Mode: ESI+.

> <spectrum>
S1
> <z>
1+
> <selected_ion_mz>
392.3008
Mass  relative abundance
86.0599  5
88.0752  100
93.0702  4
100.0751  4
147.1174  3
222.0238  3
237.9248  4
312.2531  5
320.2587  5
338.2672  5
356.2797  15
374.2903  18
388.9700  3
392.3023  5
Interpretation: Ion C20H42NO6+, likely [M+H]+ of C20H41NO6; structure open. Confidence 0.89. RT 9.0 min.
Fragment ions: 86.0599 C4H8NO+; 88.0752 C4H10NO+; 312.2531 C18H34NO3+ loss of C2H8O3; 338.2672 C20H36NO3+ loss of 3 H2O; 392.3023 precursor

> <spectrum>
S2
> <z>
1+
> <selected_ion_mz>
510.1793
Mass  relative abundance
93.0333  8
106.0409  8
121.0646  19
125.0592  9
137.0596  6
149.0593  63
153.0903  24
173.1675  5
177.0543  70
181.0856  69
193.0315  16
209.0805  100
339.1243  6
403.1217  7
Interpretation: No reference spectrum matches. Tentative formulas, best first: C18H33NNaO14+ 0.80; C24H32NO9S+ 0.19. The first would be C18H33NO14 as [M+Na]+. If C18H33NNaO14+: assigned ions: 403.1217 C17H23O11+, 339.1243 C11H24NaO10+, 209.0805 C11H13O4+, 193.0315 C4H10NaO7+, 181.0856 C10H13O3+, 177.0543 C10H9O3+, 153.0903 C9H13O2+, 149.0593 C9H9O2+, 137.0596 C8H9O2+, 125.0592 C7H9O2+, 121.0646 C8H9O+, 93.0333 C6H5O+. RT 8.9 min.

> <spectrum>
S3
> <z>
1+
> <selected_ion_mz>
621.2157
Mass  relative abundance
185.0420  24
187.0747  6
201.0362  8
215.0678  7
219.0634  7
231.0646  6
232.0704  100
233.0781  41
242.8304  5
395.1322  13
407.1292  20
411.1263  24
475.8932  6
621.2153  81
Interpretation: Tentatively COc1cc(C(O)C(COC2OC(CO)C(O)C(O)C2O)Oc2c(OC)cc(C=CCO)cc2OC)cc(OC)c1O or a related isomer (C28H38O14, [M+Na]+). Confidence 0.53. RT 8.9 min.
Fragment ions: 185.0420 C6H10NaO5+; 187.0747 C12H11O2+; 201.0362 C6H10NaO6+; 215.0678 C11H12NaO3+; 231.0646 C13H11O4+; 232.0704 C11H13NaO4+•; 233.0781 C11H14NaO4+; 395.1322 C19H23O9+; 407.1292 C18H24NaO9+; 411.1263 C19H23O10+; 621.2153 precursor
Ranked candidates for C28H38O14 [M+Na]+: COc1cc(C(O)C(COC2OC(CO)C(O)C(O)C2O)Oc2c(OC)cc(C=CCO)cc2OC)cc(OC)c1O 0.14; not listed 0.86

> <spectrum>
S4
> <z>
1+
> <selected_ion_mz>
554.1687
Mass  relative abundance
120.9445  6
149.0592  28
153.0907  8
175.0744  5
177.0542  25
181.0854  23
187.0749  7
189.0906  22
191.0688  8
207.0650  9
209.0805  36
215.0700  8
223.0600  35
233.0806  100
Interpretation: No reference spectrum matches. No formula scored well. Low-mass fragments fit 153.0907 C9H13O2+. RT 9.0 min.

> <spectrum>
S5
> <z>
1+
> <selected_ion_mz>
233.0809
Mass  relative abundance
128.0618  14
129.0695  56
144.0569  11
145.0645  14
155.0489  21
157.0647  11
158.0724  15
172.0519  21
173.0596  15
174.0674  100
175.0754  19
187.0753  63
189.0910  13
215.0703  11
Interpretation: Ion C13H13O4+, likely [M+H]+ of C13H12O4; structure open. Confidence 0.75. RT 9.0 min.
Fragment ions: 128.0618 C10H8+•; 129.0695 C10H9+; 144.0569 C10H8O+•; 145.0645 C10H9O+ loss of C3H4O3; 155.0489 C11H7O+ loss of C2H6O3; 157.0647 C11H9O+ loss of C2H4O3; 158.0724 C11H10O+•; 172.0519 C11H8O2+•; 173.0596 C11H9O2+ loss of C2H4O2; 174.0674 C11H10O2+•; 175.0754 C11H11O2+ loss of C2H2O2; 187.0753 C12H11O2+ loss of CH2O2; 189.0910 C12H13O2+ loss of CO2; 215.0703 C13H11O3+ loss of H2O

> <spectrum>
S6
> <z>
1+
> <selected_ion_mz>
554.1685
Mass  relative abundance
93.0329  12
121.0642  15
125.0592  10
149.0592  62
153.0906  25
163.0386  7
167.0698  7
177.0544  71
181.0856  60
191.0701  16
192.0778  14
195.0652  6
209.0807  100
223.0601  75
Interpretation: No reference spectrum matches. No formula scored well. Low-mass fragments fit 167.0698 C9H11O3+, 153.0906 C9H13O2+, 125.0592 C7H9O2+, 121.0642 C8H9O+, 93.0329 C6H5O+. RT 8.7 min.

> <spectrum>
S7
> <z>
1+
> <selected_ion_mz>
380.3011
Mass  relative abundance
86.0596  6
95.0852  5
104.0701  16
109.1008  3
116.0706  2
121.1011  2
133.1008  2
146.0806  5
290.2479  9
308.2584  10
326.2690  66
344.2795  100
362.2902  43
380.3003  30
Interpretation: Ion C19H42NO6+, likely [M+H]+ of C19H41NO6; structure open. RT 8.7 min.

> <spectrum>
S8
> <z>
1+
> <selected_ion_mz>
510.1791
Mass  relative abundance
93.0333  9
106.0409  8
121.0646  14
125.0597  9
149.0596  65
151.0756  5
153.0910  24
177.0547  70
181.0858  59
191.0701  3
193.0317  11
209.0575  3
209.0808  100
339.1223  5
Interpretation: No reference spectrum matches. No formula scored well. Low-mass fragments fit 125.0597 C7H9O2+, 121.0646 C8H9O+, 93.0333 C6H5O+. RT 8.7 min.

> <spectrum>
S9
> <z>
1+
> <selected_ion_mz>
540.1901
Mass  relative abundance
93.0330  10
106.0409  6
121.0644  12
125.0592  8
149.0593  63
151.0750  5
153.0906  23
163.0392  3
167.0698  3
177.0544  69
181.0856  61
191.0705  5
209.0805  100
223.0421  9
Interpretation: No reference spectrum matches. Tentative formulas, best first: C19H35NNaO15+ 0.12. Low-mass fragments fit 153.0906 C9H13O2+, 151.0750 C9H11O2+, 125.0592 C7H9O2+, 121.0644 C8H9O+, 93.0330 C6H5O+. RT 8.9 min.

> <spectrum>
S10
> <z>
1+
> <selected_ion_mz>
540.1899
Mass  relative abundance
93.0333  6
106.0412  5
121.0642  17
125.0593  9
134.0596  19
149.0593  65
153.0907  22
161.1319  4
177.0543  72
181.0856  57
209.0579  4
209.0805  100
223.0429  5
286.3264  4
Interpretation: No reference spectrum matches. No formula scored well. Low-mass fragments fit 153.0907 C9H13O2+, 125.0593 C7H9O2+, 121.0642 C8H9O+, 93.0333 C6H5O+. RT 9.0 min.

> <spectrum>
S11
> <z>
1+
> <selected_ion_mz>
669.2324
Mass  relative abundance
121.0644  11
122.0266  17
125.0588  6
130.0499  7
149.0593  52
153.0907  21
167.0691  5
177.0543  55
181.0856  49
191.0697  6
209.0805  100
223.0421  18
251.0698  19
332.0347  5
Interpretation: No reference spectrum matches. No formula scored well. Low-mass fragments fit 153.0907 C9H13O2+, 130.0499 C5H8NO3+, 121.0644 C8H9O+. RT 9.0 min.

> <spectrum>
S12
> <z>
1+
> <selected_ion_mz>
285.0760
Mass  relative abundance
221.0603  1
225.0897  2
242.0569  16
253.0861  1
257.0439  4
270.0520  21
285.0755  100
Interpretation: Tentatively Acacetin, COc1ccc(-c2cc(=O)c3c(O)cc(O)cc3o2)cc1 or a related isomer (C16H12O5, [M+H]+). Confidence 0.52. RT 8.7 min.
Fragment ions: 242.0569 C14H10O4+•; 257.0439 C14H9O5+ loss of C2H4; 270.0520 C15H10O5+•; 285.0755 precursor
Ranked candidates for C16H12O5 [M+H]+: Acacetin, COc1ccc(-c2cc(=O)c3c(O)cc(O)cc3o2)cc1 0.20; Genkwanin, COc1cc(O)c2c(=O)cc(-c3ccc(O)cc3)oc2c1 0.08; not listed 0.72

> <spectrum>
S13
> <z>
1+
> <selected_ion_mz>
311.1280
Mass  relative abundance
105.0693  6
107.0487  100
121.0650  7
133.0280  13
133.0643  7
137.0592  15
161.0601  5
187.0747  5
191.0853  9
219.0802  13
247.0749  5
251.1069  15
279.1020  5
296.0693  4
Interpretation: Ion C19H19O4+, likely [M+H]+ of C19H18O4; structure open. Confidence 0.72. RT 8.7 min.
Fragment ions: 105.0693 C8H9+; 107.0487 C7H7O+; 121.0650 C8H9O+; 133.0280 C8H5O2+; 133.0643 C9H9O+; 137.0592 C8H9O2+; 161.0601 C10H9O2+; 187.0747 C12H11O2+; 191.0853 C15H11+; 219.0802 C16H11O+ loss of C3H8O3; 247.0749 C17H11O2+ loss of C2H8O2

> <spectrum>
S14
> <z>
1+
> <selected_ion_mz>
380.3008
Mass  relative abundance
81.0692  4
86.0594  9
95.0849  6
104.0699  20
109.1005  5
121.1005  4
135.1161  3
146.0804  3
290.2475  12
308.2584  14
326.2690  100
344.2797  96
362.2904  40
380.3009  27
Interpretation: Ion C19H42NO6+, likely [M+H]+ of C19H41NO6; structure open. RT 8.8 min.

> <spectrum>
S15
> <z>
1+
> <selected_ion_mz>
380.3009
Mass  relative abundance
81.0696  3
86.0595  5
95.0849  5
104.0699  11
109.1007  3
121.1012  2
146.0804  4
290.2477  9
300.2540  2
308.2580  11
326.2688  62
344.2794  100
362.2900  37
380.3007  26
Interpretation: Ion C19H42NO6+, likely [M+H]+ of C19H41NO6; structure open. Confidence 0.86. RT 8.8 min.
Fragment ions: 86.0595 C4H8NO+; 95.0849 C7H11+; 104.0699 C4H10NO2+; 290.2477 C19H32NO+ loss of H10O5; 308.2580 C19H34NO2+ loss of H8O4; 326.2688 C19H36NO3+ loss of 3 H2O; 344.2794 C19H38NO4+ loss of 2 H2O; 380.3007 precursor

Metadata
Sample origin: Sorghum bicolor
Instrument: Orbitrap Fusion
Preparation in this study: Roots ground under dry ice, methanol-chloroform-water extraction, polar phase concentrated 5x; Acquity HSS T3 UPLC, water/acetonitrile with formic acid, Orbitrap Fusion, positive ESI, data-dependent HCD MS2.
Sample: material: root; method: HSS T3 reversed-phase LC, positive ESI, Orbitrap Fusion; strain: accession PI29
Data set: Sorghum Root Metabolomics
